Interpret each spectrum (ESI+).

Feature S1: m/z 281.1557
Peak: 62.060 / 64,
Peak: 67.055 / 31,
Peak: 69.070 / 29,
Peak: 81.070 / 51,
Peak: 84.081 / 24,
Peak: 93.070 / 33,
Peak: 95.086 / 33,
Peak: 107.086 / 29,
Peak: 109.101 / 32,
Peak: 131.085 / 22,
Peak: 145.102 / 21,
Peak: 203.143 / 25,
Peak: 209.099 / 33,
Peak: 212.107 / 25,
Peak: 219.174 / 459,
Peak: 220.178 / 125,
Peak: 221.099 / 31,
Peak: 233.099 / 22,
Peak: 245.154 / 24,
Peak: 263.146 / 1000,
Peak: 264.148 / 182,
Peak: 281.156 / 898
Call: Formula candidates: C16H25O2S+, score 0.62. Top candidate: [M+H]+ of C16H24O2S. Under C16H25O2S+: assigned ions: 263.146 C16H23OS+, 219.174 C15H23O+, 81.070 C6H9+. Precursor loses H2O to 263.146. Elutes at 210 s.

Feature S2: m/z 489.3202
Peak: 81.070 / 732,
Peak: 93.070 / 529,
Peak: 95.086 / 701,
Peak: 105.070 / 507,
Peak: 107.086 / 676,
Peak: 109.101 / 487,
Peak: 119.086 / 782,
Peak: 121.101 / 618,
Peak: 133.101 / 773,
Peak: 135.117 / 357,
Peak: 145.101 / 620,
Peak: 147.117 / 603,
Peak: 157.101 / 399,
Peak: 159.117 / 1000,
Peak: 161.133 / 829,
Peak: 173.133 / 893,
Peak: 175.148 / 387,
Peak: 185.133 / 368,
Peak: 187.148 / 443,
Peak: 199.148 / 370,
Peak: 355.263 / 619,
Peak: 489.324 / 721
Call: Small ions: 173.133 C13H17+, 161.133 C12H17+, 159.117 C12H15+, 157.101 C12H13+, 147.117 C11H15+, 145.101 C11H13+, 135.117 C10H15+, 119.086 C9H11+, 109.101 C8H13+, 107.086 C8H11+, 105.070 C8H9+, 95.086 C7H11+, 93.070 C7H9+, 81.070 C6H9+. Elutes at 211 s.

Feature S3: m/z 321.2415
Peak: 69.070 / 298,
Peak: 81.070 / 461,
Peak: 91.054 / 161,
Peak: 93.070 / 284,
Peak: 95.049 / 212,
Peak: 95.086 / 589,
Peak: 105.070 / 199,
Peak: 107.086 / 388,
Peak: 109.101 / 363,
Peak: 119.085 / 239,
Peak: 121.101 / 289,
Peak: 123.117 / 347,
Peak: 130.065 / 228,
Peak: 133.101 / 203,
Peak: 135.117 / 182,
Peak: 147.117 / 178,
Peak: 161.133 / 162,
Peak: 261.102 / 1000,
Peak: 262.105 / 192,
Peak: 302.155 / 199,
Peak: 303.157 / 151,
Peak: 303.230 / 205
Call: The ion is C20H33O3+. Confidence 1.00. Elutes at 212 s.
Peaks:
  161.133: C12H17+
  147.117: C11H15+
  135.117: C10H15+
  123.117: C9H15+
  119.085: C9H11+
  109.101: C8H13+
  107.086: C8H11+
  105.070: C8H9+
  95.086: C7H11+
  95.049: C6H7O+
  93.070: C7H9+
  91.054: C7H7+
  81.070: C6H9+
  69.070: C5H9+

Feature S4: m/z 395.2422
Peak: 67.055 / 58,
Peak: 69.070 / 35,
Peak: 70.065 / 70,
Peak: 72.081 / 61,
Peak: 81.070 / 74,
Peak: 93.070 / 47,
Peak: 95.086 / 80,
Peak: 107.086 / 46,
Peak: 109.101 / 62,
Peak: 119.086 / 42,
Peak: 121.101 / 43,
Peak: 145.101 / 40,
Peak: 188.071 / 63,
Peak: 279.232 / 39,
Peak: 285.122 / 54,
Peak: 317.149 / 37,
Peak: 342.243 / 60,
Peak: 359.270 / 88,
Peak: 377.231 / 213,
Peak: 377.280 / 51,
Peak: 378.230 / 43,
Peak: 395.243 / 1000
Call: Precursor loses H2O to 377.231. Small ions: 145.101 C11H13+, 119.086 C9H11+, 109.101 C8H13+, 107.086 C8H11+, 95.086 C7H11+, 93.070 C7H9+, 81.070 C6H9+, 72.081 C4H10N+, 70.065 C4H8N+, 69.070 C5H9+, 67.055 C5H7+. Elutes at 212 s.

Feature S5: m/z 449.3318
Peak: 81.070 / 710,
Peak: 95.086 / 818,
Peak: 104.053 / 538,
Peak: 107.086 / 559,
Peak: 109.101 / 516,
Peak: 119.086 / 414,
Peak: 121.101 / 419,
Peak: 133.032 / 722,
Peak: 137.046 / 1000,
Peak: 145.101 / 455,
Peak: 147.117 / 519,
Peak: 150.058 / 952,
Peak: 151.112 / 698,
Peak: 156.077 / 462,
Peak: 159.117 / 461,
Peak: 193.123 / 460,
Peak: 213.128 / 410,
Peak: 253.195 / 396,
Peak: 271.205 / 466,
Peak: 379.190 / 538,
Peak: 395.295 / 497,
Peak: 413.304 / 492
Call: Small ions: 159.117 C12H15+, 156.077 C6H10N3O2+, 151.112 C10H15O+, 147.117 C11H15+, 145.101 C11H13+, 137.046 C5H5N4O+, 119.086 C9H11+, 109.101 C8H13+, 107.086 C8H11+, 95.086 C7H11+, 81.070 C6H9+. Elutes at 212 s.

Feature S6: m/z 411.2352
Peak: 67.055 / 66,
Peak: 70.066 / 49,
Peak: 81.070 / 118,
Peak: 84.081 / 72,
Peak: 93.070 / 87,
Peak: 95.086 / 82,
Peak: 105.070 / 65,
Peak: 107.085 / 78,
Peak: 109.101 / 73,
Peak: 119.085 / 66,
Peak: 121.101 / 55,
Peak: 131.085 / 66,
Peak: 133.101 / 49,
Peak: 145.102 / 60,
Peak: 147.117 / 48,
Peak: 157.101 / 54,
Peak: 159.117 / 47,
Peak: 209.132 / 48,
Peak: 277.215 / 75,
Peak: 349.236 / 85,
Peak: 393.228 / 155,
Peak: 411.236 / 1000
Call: Small ions: 159.117 C12H15+, 157.101 C12H13+, 147.117 C11H15+, 145.102 C11H13+, 131.085 C10H11+, 119.085 C9H11+, 109.101 C8H13+, 107.085 C8H11+, 105.070 C8H9+, 95.086 C7H11+, 93.070 C7H9+, 84.081 C5H10N+, 81.070 C6H9+, 70.066 C4H8N+, 67.055 C5H7+. Elutes at 213 s.

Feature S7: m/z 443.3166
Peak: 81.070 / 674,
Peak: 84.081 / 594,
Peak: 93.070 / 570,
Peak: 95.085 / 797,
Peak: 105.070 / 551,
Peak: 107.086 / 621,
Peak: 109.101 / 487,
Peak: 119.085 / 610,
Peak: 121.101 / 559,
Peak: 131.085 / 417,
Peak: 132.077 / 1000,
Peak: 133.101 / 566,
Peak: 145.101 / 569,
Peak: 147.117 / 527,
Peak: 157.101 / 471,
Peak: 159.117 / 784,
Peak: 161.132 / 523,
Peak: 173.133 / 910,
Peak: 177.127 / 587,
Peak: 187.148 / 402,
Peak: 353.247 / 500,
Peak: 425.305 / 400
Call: Small ions: 173.133 C13H17+, 161.132 C12H17+, 159.117 C12H15+, 157.101 C12H13+, 147.117 C11H15+, 145.101 C11H13+, 131.085 C10H11+, 119.085 C9H11+, 109.101 C8H13+, 107.086 C8H11+, 105.070 C8H9+, 95.085 C7H11+, 93.070 C7H9+, 84.081 C5H10N+, 81.070 C6H9+. Elutes at 213 s.

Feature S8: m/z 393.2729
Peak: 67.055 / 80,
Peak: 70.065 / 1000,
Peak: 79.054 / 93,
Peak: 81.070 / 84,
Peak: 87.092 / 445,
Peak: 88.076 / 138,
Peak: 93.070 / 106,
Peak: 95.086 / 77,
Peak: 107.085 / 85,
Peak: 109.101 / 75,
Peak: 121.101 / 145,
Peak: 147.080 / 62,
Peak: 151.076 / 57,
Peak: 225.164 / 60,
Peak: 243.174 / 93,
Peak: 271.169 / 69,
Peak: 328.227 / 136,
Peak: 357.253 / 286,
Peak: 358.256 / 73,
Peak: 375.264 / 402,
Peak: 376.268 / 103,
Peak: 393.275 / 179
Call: Likely formula C22H36N2O4 ([M+H]+, ion C22H37N2O4+). Confidence 0.84. Elutes at 213 s.
Peaks:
  393.275: C22H37N2O4+ precursor
  375.264: C22H35N2O3+ (H2O lost)
  357.253: C22H33N2O2+ (2 H2O lost)
  328.227: C21H30NO2+ (CH7NO2 lost)
  243.174: C17H23O+
  151.076: C9H11O2+
  147.080: C10H11O+
  109.101: C8H13+
  107.085: C8H11+
  95.086: C7H11+
  93.070: C7H9+
  88.076: C4H10NO+
  87.092: C4H11N2+
  81.070: C6H9+
  79.054: C6H7+
  70.065: C4H8N+
  67.055: C5H7+

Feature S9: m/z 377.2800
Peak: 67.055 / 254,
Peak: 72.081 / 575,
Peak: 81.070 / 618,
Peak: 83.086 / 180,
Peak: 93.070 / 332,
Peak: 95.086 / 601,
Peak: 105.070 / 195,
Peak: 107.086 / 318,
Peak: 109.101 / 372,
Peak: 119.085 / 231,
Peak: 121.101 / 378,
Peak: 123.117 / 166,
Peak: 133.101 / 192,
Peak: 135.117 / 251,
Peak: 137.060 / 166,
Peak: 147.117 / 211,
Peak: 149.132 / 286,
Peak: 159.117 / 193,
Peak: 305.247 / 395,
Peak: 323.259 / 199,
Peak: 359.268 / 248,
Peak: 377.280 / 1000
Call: Tentative composition C22H37N2O3+. Confidence 0.72. Elutes at 214 s.
Peaks:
  377.280: C22H37N2O3+ precursor
  359.268: C22H35N2O2+ (H2O lost)
  323.259: C20H35O3+ (C2H2N2 lost)
  305.247: C20H33O2+ (C2H4N2O lost)
  159.117: C12H15+
  149.132: C11H17+
  147.117: C11H15+
  137.060: C8H9O2+
  135.117: C10H15+
  123.117: C9H15+
  119.085: C9H11+
  109.101: C8H13+
  107.086: C8H11+
  105.070: C8H9+
  95.086: C7H11+
  93.070: C7H9+
  83.086: C6H11+
  81.070: C6H9+
  72.081: C4H10N+
  67.055: C5H7+

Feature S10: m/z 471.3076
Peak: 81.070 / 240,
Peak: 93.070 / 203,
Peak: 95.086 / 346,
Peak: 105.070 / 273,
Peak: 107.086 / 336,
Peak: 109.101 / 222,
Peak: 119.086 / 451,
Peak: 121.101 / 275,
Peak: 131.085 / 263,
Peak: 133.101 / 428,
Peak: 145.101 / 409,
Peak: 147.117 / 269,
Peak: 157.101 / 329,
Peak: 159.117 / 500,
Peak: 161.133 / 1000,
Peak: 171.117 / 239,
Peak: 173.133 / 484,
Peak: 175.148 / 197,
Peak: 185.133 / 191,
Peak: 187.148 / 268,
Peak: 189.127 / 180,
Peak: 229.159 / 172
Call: Likely formula C29H42O5 ([M+H]+, ion C29H43O5+). Confidence 0.86. Elutes at 214 s.
Peaks:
  229.159: C16H21O+
  189.127: C13H17O+
  187.148: C14H19+
  185.133: C14H17+
  175.148: C13H19+
  173.133: C13H17+
  171.117: C13H15+
  161.133: C12H17+
  159.117: C12H15+
  157.101: C12H13+
  147.117: C11H15+
  145.101: C11H13+
  131.085: C10H11+
  119.086: C9H11+
  109.101: C8H13+
  107.086: C8H11+
  105.070: C8H9+
  95.086: C7H11+
  93.070: C7H9+
  81.070: C6H9+

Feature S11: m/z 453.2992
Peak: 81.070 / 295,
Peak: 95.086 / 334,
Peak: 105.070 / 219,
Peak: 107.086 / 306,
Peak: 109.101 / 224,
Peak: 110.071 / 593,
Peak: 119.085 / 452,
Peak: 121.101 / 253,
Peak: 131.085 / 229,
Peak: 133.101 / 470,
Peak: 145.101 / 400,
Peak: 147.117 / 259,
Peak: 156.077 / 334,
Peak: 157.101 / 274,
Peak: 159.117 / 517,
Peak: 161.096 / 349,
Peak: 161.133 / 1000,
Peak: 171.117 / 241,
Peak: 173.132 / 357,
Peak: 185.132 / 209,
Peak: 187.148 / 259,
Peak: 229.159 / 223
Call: Small ions: 173.132 C13H17+, 171.117 C13H15+, 161.133 C12H17+, 159.117 C12H15+, 157.101 C12H13+, 147.117 C11H15+, 145.101 C11H13+, 131.085 C10H11+, 119.085 C9H11+, 110.071 C5H8N3+, 109.101 C8H13+, 107.086 C8H11+, 105.070 C8H9+, 95.086 C7H11+, 81.070 C6H9+. Elutes at 214 s.

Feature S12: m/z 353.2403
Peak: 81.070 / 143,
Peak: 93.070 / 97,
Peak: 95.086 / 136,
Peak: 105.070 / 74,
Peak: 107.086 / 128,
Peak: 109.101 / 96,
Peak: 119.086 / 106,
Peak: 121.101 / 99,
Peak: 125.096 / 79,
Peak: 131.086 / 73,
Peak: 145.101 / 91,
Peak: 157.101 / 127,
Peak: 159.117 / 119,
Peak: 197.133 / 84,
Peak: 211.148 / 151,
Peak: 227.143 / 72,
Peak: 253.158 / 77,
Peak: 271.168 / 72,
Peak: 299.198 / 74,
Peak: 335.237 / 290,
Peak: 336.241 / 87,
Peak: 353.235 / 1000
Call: Small ions: 145.101 C11H13+, 131.086 C10H11+, 125.096 C8H13O+, 119.086 C9H11+, 109.101 C8H13+, 107.086 C8H11+, 105.070 C8H9+, 95.086 C7H11+, 93.070 C7H9+, 81.070 C6H9+. Elutes at 215 s.

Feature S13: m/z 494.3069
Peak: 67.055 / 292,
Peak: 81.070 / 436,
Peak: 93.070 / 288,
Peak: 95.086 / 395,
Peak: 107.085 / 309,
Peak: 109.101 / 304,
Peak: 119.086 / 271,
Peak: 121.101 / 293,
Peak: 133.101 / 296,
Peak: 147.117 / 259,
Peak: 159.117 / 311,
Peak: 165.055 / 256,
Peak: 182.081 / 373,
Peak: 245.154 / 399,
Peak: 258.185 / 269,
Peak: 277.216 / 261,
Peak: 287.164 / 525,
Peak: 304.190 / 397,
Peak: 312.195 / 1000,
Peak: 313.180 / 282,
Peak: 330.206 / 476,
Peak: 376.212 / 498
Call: Small ions: 159.117 C12H15+, 147.117 C11H15+, 119.086 C9H11+, 109.101 C8H13+, 107.085 C8H11+, 95.086 C7H11+, 93.070 C7H9+, 81.070 C6H9+, 67.055 C5H7+. Elutes at 215 s.

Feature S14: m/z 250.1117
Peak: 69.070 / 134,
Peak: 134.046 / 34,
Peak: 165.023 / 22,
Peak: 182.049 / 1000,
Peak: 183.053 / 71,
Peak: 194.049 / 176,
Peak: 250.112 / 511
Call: [M+H]+ of C11H15N5S; best candidate, uncertain: N-(3-methylbut-2-enyl)-2-methylsulfanyl-7H-purin-6-amine, CSc1nc(NCC=C(C)C)c2[nH]cnc2n1. Confidence 0.62. Elutes at 215 s.
Peaks:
  250.112: C11H16N5S+ precursor
  194.049: C7H8N5S+ (C4H8 lost)
  182.049: C6H8N5S+ (C5H8 lost)
  69.070: C5H9+
Candidates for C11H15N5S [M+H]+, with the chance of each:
  N-(3-methylbut-2-enyl)-2-methylsulfanyl-7H-purin-6-amine, CSc1nc(NCC=C(C)C)c2[nH]cnc2n1, p=0.62
  not listed, p=0.38

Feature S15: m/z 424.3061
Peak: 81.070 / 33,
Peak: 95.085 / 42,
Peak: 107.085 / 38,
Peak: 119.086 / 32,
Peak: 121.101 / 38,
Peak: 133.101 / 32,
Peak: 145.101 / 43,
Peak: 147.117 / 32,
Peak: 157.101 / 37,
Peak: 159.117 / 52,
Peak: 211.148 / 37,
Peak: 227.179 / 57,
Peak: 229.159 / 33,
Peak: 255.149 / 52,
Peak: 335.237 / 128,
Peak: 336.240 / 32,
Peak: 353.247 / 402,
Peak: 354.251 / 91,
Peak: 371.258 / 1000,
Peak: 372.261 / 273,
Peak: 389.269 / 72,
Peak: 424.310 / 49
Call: [M+NH4]+ of C24H38O5; probably 3-Dehydrocholic acid, CC(CCC(=O)O)C1CCC2C3C(O)CC4CC(=O)CCC4(C)C3CC(O)C12C or a near isomer. Class: Steroids and steroid derivatives. Confidence 0.87. Elutes at 215 s.
Peaks:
  424.310: C24H42NO5+ precursor
  389.269: C24H37O4+ (H2O + NH3 lost)
  371.258: C24H35O3+ (2 H2O + NH3 lost)
  353.247: C24H33O2+ (H9NO3 lost)
  335.237: C24H31O+ (H11NO4 lost)
  227.179: C17H23+
  159.117: C12H15+
  145.101: C11H13+
  95.085: C7H11+
Candidates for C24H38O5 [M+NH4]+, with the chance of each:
  3-Dehydrocholic acid, CC(CCC(=O)O)C1CCC2C3C(O)CC4CC(=O)CCC4(C)C3CC(O)C12C, p=0.39
  not listed, p=0.61

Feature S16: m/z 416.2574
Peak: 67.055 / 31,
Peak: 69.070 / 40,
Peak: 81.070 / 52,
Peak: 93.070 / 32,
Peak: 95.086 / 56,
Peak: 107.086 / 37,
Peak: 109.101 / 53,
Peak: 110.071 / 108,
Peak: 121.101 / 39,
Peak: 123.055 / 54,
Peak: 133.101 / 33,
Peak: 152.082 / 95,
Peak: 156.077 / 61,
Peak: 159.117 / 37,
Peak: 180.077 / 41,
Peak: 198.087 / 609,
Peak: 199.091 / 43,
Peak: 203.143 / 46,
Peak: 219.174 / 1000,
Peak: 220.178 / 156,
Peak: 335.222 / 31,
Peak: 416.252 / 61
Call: Formula candidates: C20H38N3O4S+, score 0.13. Small ions: 110.071 C5H8N3+, 109.101 C8H13+, 95.086 C7H11+, 81.070 C6H9+. Elutes at 216 s.

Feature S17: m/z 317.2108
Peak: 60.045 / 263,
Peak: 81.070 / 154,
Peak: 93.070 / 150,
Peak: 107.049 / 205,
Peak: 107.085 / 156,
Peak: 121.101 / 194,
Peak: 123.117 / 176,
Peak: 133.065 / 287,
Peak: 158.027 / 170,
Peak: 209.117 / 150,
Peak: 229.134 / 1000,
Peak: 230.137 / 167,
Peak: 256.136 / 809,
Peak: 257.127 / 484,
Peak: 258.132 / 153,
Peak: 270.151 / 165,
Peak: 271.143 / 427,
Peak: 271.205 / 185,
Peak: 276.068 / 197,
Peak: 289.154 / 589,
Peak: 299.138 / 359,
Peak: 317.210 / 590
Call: The ion is C20H29O3+. A better scan would help confirm this. Some main peaks are unassigned, so the spectrum may be mixed. Elutes at 216 s.

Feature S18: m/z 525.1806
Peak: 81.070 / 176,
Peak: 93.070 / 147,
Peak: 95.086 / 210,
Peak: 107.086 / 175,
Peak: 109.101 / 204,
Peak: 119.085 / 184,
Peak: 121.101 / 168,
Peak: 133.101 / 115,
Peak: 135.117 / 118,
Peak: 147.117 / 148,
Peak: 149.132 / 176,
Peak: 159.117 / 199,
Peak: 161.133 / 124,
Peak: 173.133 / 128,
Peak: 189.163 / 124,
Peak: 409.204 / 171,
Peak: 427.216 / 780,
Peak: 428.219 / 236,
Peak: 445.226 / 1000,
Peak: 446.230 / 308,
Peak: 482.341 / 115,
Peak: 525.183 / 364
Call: Small ions: 173.133 C13H17+, 161.133 C12H17+, 159.117 C12H15+, 149.132 C11H17+, 147.117 C11H15+, 135.117 C10H15+, 119.085 C9H11+, 109.101 C8H13+, 107.086 C8H11+, 95.086 C7H11+, 93.070 C7H9+, 81.070 C6H9+. Elutes at 217 s.

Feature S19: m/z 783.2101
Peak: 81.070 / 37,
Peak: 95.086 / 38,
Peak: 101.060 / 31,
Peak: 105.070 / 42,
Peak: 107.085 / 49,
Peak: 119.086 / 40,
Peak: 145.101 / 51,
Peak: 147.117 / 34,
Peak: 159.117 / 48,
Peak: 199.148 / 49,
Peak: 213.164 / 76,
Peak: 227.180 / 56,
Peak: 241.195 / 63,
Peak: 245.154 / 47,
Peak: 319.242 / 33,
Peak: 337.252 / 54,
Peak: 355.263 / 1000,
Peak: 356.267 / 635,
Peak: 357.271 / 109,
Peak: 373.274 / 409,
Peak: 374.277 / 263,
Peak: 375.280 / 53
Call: Tentative composition C36H40NaO18+. A better scan would help confirm this. Elutes at 219 s.

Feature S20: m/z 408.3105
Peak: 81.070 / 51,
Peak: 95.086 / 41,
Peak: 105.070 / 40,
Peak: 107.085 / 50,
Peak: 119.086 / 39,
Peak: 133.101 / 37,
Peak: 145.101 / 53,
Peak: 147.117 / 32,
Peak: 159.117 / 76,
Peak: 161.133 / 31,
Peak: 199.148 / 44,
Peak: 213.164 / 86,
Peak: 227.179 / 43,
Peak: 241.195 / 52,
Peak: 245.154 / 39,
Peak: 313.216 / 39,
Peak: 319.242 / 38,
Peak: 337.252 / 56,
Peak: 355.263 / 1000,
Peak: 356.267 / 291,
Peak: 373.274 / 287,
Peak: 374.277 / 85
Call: [M+NH4]+ of C24H38O4; a weak lead is 7alpha-hydroxy-3-oxo-5beta-cholan-24-oate, CC(CCC(=O)O)C1CCC2C3C(O)CC4CC(=O)CCC4(C)C3CCC12C or something close to it. Class: Steroids and steroid derivatives. Confidence 0.69. Elutes at 220 s.
Peaks:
  373.274: C24H37O3+ (H2O + NH3 lost)
  355.263: C24H35O2+ (2 H2O + NH3 lost)
  337.252: C24H33O+ (H9NO3 lost)
  213.164: C16H21+
  199.148: C15H19+
  159.117: C12H15+
  145.101: C11H13+
  107.085: C8H11+
  105.070: C8H9+
  95.086: C7H11+
  81.070: C6H9+
Candidates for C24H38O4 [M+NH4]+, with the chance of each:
  Apocholic acid, CC(CCC(=O)O)C1CCC2=C3CCC4CC(O)CCC4(C)C3CC(O)C21C, p=0.30
  7alpha-hydroxy-3-oxo-5beta-cholan-24-oate, CC(CCC(=O)O)C1CCC2C3C(O)CC4CC(=O)CCC4(C)C3CCC12C, p=0.12
  not listed, p=0.58

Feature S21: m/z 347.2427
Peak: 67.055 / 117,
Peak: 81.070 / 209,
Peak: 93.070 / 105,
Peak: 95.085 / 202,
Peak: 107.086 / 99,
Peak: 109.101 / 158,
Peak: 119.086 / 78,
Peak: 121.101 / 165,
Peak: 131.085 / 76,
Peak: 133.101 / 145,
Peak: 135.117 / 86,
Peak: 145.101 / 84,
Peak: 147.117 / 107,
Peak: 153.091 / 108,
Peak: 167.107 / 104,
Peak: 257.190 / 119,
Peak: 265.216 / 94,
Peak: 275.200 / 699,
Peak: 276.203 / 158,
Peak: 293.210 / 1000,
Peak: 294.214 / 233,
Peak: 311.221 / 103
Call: Likely formula C18H34O6 ([M+H]+, ion C18H35O6+). Class: Fatty Acyls. Confidence 1.00. Elutes at 220 s.
Peaks:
  311.221: C18H31O4+ (2 H2O lost)
  293.210: C18H29O3+ (3 H2O lost)
  275.200: C18H27O2+ (H8O4 lost)
  265.216: C17H29O2+ (CH6O4 lost)
  257.190: C18H25O+ (H10O5 lost)
  167.107: C10H15O2+
  153.091: C9H13O2+
  147.117: C11H15+
  145.101: C11H13+
  135.117: C10H15+
  131.085: C10H11+
  119.086: C9H11+
  109.101: C8H13+
  107.086: C8H11+
  95.085: C7H11+
  93.070: C7H9+
  81.070: C6H9+
  67.055: C5H7+
Candidates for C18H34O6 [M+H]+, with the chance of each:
  Phloionic acid, O=C(O)CCCCCCCC(O)C(O)CCCCCCCC(=O)O, p=0.30
  not listed, p=0.70

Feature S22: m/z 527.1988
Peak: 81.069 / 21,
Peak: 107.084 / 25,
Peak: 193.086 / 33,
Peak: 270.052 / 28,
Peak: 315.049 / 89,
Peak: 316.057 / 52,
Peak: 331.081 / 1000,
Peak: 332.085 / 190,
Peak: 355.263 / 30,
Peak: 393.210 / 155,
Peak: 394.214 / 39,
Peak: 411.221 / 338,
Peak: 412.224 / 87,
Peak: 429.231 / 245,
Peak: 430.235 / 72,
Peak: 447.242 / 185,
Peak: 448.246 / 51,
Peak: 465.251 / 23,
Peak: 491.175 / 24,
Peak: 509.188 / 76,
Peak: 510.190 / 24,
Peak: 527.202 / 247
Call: Formula candidates: C23H35N4O6S2+, score 0.10. Precursor loses SO3 to 447.242. Elutes at 221 s.

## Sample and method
Organism or sample type: Mus musculus
MS platform: Q Exactive
Preparation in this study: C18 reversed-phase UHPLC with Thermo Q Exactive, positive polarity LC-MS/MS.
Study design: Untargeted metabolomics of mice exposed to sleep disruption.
Treatment: sleep disruption (group not specified)
Method: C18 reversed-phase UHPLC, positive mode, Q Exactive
Strain: C57BL/6N
Data set: ONR MouseStudy
